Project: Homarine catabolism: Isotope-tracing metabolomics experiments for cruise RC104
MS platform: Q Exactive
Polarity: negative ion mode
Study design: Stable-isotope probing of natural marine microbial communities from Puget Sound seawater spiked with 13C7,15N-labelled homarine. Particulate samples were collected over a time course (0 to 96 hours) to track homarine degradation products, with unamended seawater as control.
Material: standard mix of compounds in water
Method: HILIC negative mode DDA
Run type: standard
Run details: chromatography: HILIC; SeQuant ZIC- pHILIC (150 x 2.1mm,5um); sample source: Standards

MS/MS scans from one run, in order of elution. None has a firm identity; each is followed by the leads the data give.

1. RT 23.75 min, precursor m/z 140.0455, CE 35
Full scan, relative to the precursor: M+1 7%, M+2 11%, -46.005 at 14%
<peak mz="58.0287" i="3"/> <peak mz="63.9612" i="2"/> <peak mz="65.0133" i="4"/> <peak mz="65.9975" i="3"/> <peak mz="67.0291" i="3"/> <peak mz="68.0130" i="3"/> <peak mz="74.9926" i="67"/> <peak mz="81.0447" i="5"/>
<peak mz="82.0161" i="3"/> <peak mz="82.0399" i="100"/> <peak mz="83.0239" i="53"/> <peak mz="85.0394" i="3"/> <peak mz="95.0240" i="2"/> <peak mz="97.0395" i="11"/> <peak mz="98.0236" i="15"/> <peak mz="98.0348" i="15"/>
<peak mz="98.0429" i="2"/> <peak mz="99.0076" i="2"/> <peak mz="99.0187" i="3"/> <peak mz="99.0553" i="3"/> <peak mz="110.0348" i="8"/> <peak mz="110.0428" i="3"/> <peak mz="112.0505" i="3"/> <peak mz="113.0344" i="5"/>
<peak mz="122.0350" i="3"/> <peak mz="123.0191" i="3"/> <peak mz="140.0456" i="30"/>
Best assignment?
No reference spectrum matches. Formula: undetermined. Precursor loses C2H2O to 98.0348, HNCO to 97.0395. Fragments with one fitting formula: 98.0236 C4H4NO2-, 97.0395 C4H5N2O-, 83.0239 C3H3N2O-.

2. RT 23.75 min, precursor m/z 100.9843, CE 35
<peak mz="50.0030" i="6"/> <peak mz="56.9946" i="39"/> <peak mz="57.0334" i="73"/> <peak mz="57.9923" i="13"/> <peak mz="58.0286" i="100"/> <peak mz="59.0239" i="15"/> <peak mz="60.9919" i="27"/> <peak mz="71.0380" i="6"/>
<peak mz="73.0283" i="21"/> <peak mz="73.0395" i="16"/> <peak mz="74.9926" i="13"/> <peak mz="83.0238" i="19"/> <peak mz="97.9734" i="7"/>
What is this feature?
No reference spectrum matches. Formula: undetermined. Precursor loses CO2 to 56.9946. The spectrum may be mixed.

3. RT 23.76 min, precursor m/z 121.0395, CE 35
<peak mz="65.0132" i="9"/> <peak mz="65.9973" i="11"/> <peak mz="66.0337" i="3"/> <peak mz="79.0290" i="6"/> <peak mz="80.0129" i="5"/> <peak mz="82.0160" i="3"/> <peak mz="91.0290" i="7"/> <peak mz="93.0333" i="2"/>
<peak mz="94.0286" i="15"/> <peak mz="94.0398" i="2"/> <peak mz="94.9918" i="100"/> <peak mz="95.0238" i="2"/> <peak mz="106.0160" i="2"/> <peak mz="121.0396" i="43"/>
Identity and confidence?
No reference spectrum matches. Formula: undetermined. Fragments with one fitting formula: 91.0290 C5H3N2-, 80.0129 C4H2NO-, 79.0290 C4H3N2-. The spectrum may be mixed.

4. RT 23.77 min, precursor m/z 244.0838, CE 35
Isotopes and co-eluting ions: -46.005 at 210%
<peak mz="61.9871" i="21"/> <peak mz="65.0133" i="38"/> [C3HN2-] <peak mz="65.9974" i="22"/> [C3NO-] <peak mz="74.9926" i="49"/> <peak mz="83.0239" i="17"/> [C3H3N2O-] <peak mz="91.0290" i="27"/> [C5H3N2-] <peak mz="105.0447" i="16"/> [C6H5N2-] <peak mz="106.0399" i="29"/> [C5H4N3-]
<peak mz="107.0241" i="19"/> [C5H3N2O-] <peak mz="109.0398" i="23"/> [C5H5N2O-] <peak mz="121.0399" i="24"/> [C6H5N2O-] <peak mz="122.0350" i="19"/> [C5H4N3O-] <peak mz="123.0188" i="24"/> [C5H3N2O2-] <peak mz="123.0556" i="18"/> [C6H7N2O-] <peak mz="132.0557" i="22"/> [C7H6N3-] <peak mz="133.0397" i="30"/> [C7H5N2O-]
<peak mz="134.0353" i="25"/> [C6H4N3O-] <peak mz="136.0509" i="25"/> [C6H6N3O-] <peak mz="146.0354" i="34"/> [C7H4N3O-] <peak mz="148.0508" i="47"/> [C7H6N3O-] <peak mz="157.0514" i="17"/> [C8H5N4-] <peak mz="158.0346" i="16"/> <peak mz="160.0506" i="41"/> [C8H6N3O-] <peak mz="162.0664" i="16"/> [C8H8N3O-]
<peak mz="172.0509" i="21"/> [C9H6N3O-] <peak mz="173.0459" i="23"/> [C8H5N4O-] <peak mz="174.0663" i="29"/> [C9H8N3O-] <peak mz="175.0620" i="29"/> <peak mz="176.0458" i="25"/> [C8H6N3O2-] <peak mz="190.0619" i="46"/> <peak mz="199.0615" i="19"/> [C10H7N4O-] <peak mz="201.0773" i="20"/> [C10H9N4O-]
<peak mz="217.0726" i="100"/> [C10H9N4O2-] <peak mz="222.1417" i="20"/> <peak mz="222.1534" i="29"/> <peak mz="244.0834" i="81"/> [precursor]
Best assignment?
Best ion formula, uncertain: C11H10N5O2-. Estimated probability 0.70.

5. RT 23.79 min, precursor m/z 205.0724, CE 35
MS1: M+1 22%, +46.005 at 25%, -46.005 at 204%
<peak mz="65.0132" i="33"/> [C3HN2-] <peak mz="65.9973" i="46"/> [C3NO-] <peak mz="67.0289" i="18"/> [C3H3N2-] <peak mz="68.0129" i="25"/> [C3H2NO-] <peak mz="82.0286" i="19"/> [C4H4NO-] <peak mz="82.0397" i="24"/> [C3H4N3-] <peak mz="83.0238" i="24"/> [C3H3N2O-] <peak mz="91.0289" i="16"/> [C5H3N2-]
<peak mz="95.0238" i="19"/> [C4H3N2O-] <peak mz="97.0395" i="23"/> [C4H5N2O-] <peak mz="105.0446" i="15"/> [C6H5N2-] <peak mz="106.0399" i="28"/> [C5H4N3-] <peak mz="107.0238" i="23"/> [C5H3N2O-] <peak mz="109.0395" i="37"/> [C5H5N2O-] <peak mz="110.0237" i="26"/> [C5H4NO2-] <peak mz="118.0398" i="16"/> [C6H4N3-]
<peak mz="119.0239" i="27"/> <peak mz="120.0556" i="20"/> [C6H6N3-] <peak mz="121.0396" i="46"/> [C6H5N2O-] <peak mz="122.0348" i="26"/> [C5H4N3O-] <peak mz="133.0395" i="22"/> [C7H5N2O-] <peak mz="134.0349" i="25"/> [C6H4N3O-] <peak mz="135.0554" i="22"/> [C7H7N2O-] <peak mz="136.0508" i="28"/> [C6H6N3O-]
<peak mz="137.0345" i="44"/> [C6H5N2O2-] <peak mz="146.0350" i="18"/> [C7H4N3O-] <peak mz="148.0506" i="62"/> [C7H6N3O-] <peak mz="150.0664" i="15"/> [C7H8N3O-] <peak mz="151.0503" i="38"/> [C7H7N2O2-] <peak mz="160.0508" i="33"/> [C8H6N3O-] <peak mz="162.0665" i="25"/> [C8H8N3O-] <peak mz="163.0616" i="35"/> [C7H7N4O-]
<peak mz="164.0459" i="40"/> [C7H6N3O2-] <peak mz="178.0614" i="100"/> [C8H8N3O2-] <peak mz="187.0621" i="23"/> [C9H7N4O-] <peak mz="205.0725" i="74"/> [precursor]
What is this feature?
Best ion formula, uncertain: C9H9N4O2-. May be an in-source fragment. Estimated probability 0.69.

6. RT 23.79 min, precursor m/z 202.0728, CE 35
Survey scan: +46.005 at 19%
<peak mz="65.0133" i="42"/> [C3HN2-] <peak mz="65.9974" i="36"/> [C3NO-] <peak mz="81.0446" i="11"/> [C4H5N2-] <peak mz="82.0399" i="33"/> [C3H4N3-] <peak mz="91.0290" i="20"/> [C5H3N2-] <peak mz="92.0242" i="14"/> [C4H2N3-] <peak mz="93.0446" i="13"/> [C5H5N2-] <peak mz="105.0446" i="14"/> [C6H5N2-]
<peak mz="106.0400" i="29"/> [C5H4N3-] <peak mz="107.0239" i="15"/> [C5H3N2O-] <peak mz="118.0398" i="17"/> [C6H4N3-] <peak mz="119.0240" i="21"/> <peak mz="120.0191" i="10"/> <peak mz="120.0433" i="11"/> <peak mz="120.0555" i="14"/> [C6H6N3-] <peak mz="121.0395" i="10"/> [C6H5N2O-]
<peak mz="121.0509" i="20"/> [C5H5N4-] <peak mz="124.0504" i="10"/> [C5H6N3O-] <peak mz="130.0401" i="11"/> [C7H4N3-] <peak mz="132.0557" i="36"/> [C7H6N3-] <peak mz="133.0397" i="35"/> [C7H5N2O-] <peak mz="133.0511" i="22"/> [C6H5N4-] <peak mz="134.0349" i="32"/> [C6H4N3O-] <peak mz="145.0512" i="11"/> [C7H5N4-]
<peak mz="147.0667" i="12"/> [C7H7N4-] <peak mz="148.0507" i="41"/> [C7H6N3O-] <peak mz="149.0458" i="10"/> [C6H5N4O-] <peak mz="157.0511" i="11"/> [C8H5N4-] <peak mz="159.0670" i="17"/> [C8H7N4-] <peak mz="160.0509" i="26"/> [C8H6N3O-] <peak mz="161.0461" i="22"/> [C7H5N4O-] <peak mz="162.0542" i="22"/> [C7H6N4O-•]
<peak mz="175.0507" i="24"/> <peak mz="175.0617" i="100"/> [C8H7N4O-] <peak mz="176.0457" i="13"/> <peak mz="202.0728" i="59"/> [precursor]
Identity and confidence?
Best ion formula, uncertain: C9H8N5O-. Estimated probability 0.64.

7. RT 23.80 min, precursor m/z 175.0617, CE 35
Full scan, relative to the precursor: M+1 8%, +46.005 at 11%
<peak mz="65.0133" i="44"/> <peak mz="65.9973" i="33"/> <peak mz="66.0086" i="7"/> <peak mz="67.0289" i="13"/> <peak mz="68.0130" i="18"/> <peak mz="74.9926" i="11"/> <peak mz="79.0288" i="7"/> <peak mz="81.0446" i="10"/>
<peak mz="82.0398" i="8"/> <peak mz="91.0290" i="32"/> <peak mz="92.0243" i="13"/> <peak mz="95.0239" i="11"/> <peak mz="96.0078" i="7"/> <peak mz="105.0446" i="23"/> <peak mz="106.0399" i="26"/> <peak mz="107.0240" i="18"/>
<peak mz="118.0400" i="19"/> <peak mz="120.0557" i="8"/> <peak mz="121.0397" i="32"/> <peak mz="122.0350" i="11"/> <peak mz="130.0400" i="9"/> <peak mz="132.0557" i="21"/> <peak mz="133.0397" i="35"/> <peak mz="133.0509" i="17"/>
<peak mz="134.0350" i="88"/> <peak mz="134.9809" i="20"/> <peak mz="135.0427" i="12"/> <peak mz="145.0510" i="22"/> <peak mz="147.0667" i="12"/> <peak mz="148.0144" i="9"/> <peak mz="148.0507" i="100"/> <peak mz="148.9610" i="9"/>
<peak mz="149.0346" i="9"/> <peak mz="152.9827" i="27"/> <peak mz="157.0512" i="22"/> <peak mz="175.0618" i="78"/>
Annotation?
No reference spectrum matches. Formula candidates: C8H7N4O- (91% of fragment height). Precursor loses HCN to 148.0507, CH2O to 145.0510, C2H2O to 133.0509, HNCO to 132.0557. Fragments with one fitting formula: 105.0446 C6H5N2-, 96.0078 C4H2NO2-, 95.0239 C4H3N2O-, 91.0290 C5H3N2-, 81.0446 C4H5N2-, 79.0288 C4H3N2-, 68.0130 C3H2NO-, 67.0289 C3H3N2-.

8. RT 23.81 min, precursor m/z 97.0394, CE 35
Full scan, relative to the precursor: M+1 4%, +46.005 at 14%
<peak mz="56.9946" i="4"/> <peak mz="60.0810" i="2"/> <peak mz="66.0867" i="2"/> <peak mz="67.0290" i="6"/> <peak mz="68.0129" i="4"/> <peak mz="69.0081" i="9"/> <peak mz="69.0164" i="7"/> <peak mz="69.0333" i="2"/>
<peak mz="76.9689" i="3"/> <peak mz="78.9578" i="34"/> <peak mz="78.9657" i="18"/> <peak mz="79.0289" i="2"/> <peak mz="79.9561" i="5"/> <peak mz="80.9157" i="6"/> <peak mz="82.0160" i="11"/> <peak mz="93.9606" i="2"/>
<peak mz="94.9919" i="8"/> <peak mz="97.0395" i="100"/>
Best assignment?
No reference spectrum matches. Formula: undetermined. Precursor loses C2H4 to 69.0081, CH2O to 67.0290. Fragments with one fitting formula: 79.0289 C4H3N2-, 69.0081 C2HN2O-, 68.0129 C3H2NO-, 67.0290 C3H3N2-.

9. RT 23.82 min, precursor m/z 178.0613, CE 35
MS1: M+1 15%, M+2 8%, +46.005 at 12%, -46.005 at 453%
<peak mz="65.0133" i="37"/> [C3HN2-] <peak mz="65.9973" i="59"/> [C3NO-] <peak mz="67.0289" i="24"/> [C3H3N2-] <peak mz="68.0130" i="31"/> [C3H2NO-] <peak mz="81.0446" i="23"/> [C4H5N2-] <peak mz="82.0286" i="17"/> [C4H4NO-] <peak mz="82.0398" i="43"/> [C3H4N3-] <peak mz="83.0238" i="20"/> [C3H3N2O-]
<peak mz="91.0289" i="18"/> [C5H3N2-] <peak mz="92.0240" i="16"/> [C4H2N3-] <peak mz="94.0285" i="14"/> [C5H4NO-] <peak mz="95.0238" i="21"/> [C4H3N2O-] <peak mz="96.0079" i="30"/> [C4H2NO2-] <peak mz="97.0396" i="22"/> [C4H5N2O-] <peak mz="98.0234" i="23"/> [C4H4NO2-] <peak mz="106.0398" i="29"/> [C5H4N3-]
<peak mz="107.0239" i="51"/> [C5H3N2O-] <peak mz="109.0395" i="46"/> [C5H5N2O-] <peak mz="110.0235" i="26"/> [C5H4NO2-] <peak mz="118.0399" i="15"/> [C6H4N3-] <peak mz="119.0239" i="49"/> <peak mz="121.0396" i="51"/> [C6H5N2O-] <peak mz="123.0188" i="20"/> [C5H3N2O2-] <peak mz="123.0553" i="16"/> [C6H7N2O-]
<peak mz="125.0347" i="18"/> [C5H5N2O2-] <peak mz="133.0395" i="29"/> [C7H5N2O-] <peak mz="134.0349" i="15"/> [C6H4N3O-] <peak mz="135.0553" i="20"/> [C7H7N2O-] <peak mz="136.0507" i="40"/> [C6H6N3O-] <peak mz="137.0346" i="50"/> [C6H5N2O2-] <peak mz="148.0506" i="37"/> [C7H6N3O-] <peak mz="150.0662" i="16"/> [C7H8N3O-]
<peak mz="151.0504" i="88"/> [C7H7N2O2-] <peak mz="151.0615" i="19"/> <peak mz="160.0509" i="35"/> [C8H6N3O-] <peak mz="178.0614" i="100"/> [precursor]
Annotation?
Best ion formula, uncertain: C8H8N3O2-. Estimated probability 0.85.

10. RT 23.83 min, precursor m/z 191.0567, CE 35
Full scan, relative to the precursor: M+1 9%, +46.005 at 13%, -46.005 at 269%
<peak mz="65.0133" i="35"/> [C3HN2-] <peak mz="65.9973" i="56"/> [C3NO-] <peak mz="67.0290" i="23"/> [C3H3N2-] <peak mz="68.0130" i="18"/> [C3H2NO-] <peak mz="81.0447" i="21"/> [C4H5N2-] <peak mz="82.0398" i="32"/> [C3H4N3-] <peak mz="83.0239" i="22"/> [C3H3N2O-] <peak mz="90.9702" i="17"/>
<peak mz="91.0289" i="18"/> [C5H3N2-] <peak mz="95.0238" i="25"/> [C4H3N2O-] <peak mz="96.0079" i="18"/> [C4H2NO2-] <peak mz="105.0446" i="21"/> [C6H5N2-] <peak mz="106.0399" i="31"/> [C5H4N3-] <peak mz="107.0239" i="19"/> [C5H3N2O-] <peak mz="108.0557" i="16"/> [C5H6N3-] <peak mz="109.0396" i="30"/> [C5H5N2O-]
<peak mz="111.0187" i="17"/> [C4H3N2O2-] <peak mz="120.0557" i="20"/> [C6H6N3-] <peak mz="121.0396" i="48"/> [C6H5N2O-] <peak mz="122.0349" i="44"/> [C5H4N3O-] <peak mz="123.0187" i="17"/> [C5H3N2O2-] <peak mz="134.0349" i="47"/> [C6H4N3O-] <peak mz="136.0506" i="20"/> [C6H6N3O-] <peak mz="137.0347" i="34"/> [C6H5N2O2-]
<peak mz="146.0350" i="37"/> [C7H4N3O-] <peak mz="148.0507" i="46"/> [C7H6N3O-] <peak mz="149.0350" i="15"/> [C7H5N2O2-] <peak mz="149.0458" i="28"/> [C6H5N4O-] <peak mz="150.0300" i="26"/> [C6H4N3O2-] <peak mz="150.9584" i="43"/> <peak mz="161.0462" i="18"/> [C7H5N4O-] <peak mz="163.0620" i="18"/> [C7H7N4O-]
<peak mz="164.0458" i="100"/> [C7H6N3O2-] <peak mz="164.9384" i="44"/> <peak mz="168.9602" i="43"/> <peak mz="191.0568" i="83"/> [precursor]
Identity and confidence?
Best ion formula, uncertain: C8H7N4O2-. Another ion of the same compound would help confirm this. Estimated probability 0.79.

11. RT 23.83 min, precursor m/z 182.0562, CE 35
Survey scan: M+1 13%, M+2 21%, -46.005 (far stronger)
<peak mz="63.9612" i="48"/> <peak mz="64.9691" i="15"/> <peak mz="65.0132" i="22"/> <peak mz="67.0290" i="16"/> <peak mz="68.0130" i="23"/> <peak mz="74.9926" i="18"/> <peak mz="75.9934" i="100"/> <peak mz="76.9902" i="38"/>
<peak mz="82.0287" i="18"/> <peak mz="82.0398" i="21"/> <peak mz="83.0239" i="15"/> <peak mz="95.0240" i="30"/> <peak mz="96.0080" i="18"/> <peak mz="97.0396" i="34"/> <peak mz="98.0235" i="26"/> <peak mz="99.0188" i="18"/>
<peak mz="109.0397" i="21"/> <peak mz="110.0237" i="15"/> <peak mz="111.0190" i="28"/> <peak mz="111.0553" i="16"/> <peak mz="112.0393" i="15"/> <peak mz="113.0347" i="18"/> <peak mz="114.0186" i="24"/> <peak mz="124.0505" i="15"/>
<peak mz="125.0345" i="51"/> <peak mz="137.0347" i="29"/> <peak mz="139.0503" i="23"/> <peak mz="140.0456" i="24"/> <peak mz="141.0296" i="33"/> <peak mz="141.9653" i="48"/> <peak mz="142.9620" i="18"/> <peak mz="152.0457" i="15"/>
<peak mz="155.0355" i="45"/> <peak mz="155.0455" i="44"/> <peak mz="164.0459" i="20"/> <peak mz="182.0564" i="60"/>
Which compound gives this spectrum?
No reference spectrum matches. Formula: undetermined. Precursor loses C2H2O to 140.0456, HNCO to 139.0503, CH3NO to 137.0347. Fragments with one fitting formula: 114.0186 C4H4NO3-, 112.0393 C5H6NO2-, 111.0553 C5H7N2O-, 110.0237 C5H4NO2-, 109.0397 C5H5N2O-, 98.0235 C4H4NO2-, 97.0396 C4H5N2O-, 96.0080 C4H2NO2-, 95.0240 C4H3N2O-, 83.0239 C3H3N2O-, 82.0398 C3H4N3-, 82.0287 C4H4NO-, 68.0130 C3H2NO-, 67.0290 C3H3N2-.

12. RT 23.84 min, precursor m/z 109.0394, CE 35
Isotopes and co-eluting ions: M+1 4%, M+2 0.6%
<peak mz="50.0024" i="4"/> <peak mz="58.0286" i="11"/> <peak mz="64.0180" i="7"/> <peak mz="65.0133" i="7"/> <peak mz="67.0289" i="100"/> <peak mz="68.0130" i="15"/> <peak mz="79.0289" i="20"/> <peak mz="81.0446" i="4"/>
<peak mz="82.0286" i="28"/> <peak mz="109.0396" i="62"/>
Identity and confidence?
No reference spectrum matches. Formula: undetermined. Precursor loses HCN to 82.0286, CH2O to 79.0289, C2H2O to 67.0289. Fragments with one fitting formula: 82.0286 C4H4NO-, 79.0289 C4H3N2-, 68.0130 C3H2NO-, 67.0289 C3H3N2-.

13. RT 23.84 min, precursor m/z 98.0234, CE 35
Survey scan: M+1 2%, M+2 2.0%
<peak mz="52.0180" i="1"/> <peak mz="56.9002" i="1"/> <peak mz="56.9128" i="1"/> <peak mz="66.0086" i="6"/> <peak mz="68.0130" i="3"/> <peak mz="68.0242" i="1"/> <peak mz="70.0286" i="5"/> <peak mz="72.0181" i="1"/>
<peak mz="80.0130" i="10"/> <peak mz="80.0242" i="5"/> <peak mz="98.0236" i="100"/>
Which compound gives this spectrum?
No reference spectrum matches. Formula: undetermined. Precursor loses H2O to 80.0130, CO to 70.0286, CH2O to 68.0130, CH2O2 to 52.0180. Fragments with one fitting formula: 80.0130 C4H2NO-, 70.0286 C3H4NO-, 68.0242 C2H2N3-, 68.0130 C3H2NO-, 52.0180 C3H2N-.

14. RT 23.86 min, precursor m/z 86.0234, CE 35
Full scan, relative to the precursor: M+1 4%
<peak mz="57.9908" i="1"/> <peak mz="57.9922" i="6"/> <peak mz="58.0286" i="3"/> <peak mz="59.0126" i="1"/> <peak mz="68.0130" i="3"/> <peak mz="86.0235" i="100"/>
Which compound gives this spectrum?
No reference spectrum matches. Formula: undetermined. Precursor loses H2O to 68.0130, HCN to 59.0126, CO to 58.0286, C2H4 to 57.9922. Fragments with one fitting formula: 68.0130 C3H2NO-, 59.0126 C2H3O2-, 58.0286 C2H4NO-.

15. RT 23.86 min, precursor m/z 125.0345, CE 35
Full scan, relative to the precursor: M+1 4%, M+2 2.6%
<peak mz="58.0285" i="3"/> <peak mz="65.0133" i="4"/> [C3HN2-] <peak mz="65.9135" i="3"/> <peak mz="65.9973" i="27"/> [C3NO-] <peak mz="67.0289" i="100"/> [C3H3N2-] <peak mz="68.0130" i="22"/> [C3H2NO-] <peak mz="72.0079" i="5"/> [C2H2NO2-] <peak mz="80.0128" i="5"/> [C4H2NO-]
<peak mz="81.0445" i="8"/> [C4H5N2-] <peak mz="82.0286" i="15"/> [C4H4NO-] <peak mz="82.0397" i="5"/> <peak mz="83.0238" i="13"/> [C3H3N2O-] <peak mz="84.0078" i="10"/> [C3H2NO2-] <peak mz="95.0238" i="12"/> [C4H3N2O-] <peak mz="95.0602" i="4"/> <peak mz="96.0078" i="5"/> [C4H2NO2-]
<peak mz="97.0395" i="19"/> [C4H5N2O-] <peak mz="98.0235" i="15"/> [C4H4NO2-] <peak mz="101.9323" i="4"/> <peak mz="107.0238" i="4"/> [C5H3N2O-] <peak mz="125.0346" i="66"/> [precursor]
Identity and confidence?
Best ion formula, uncertain: C5H5N2O2-. The call may need more than this one scan. Estimated probability 0.72.
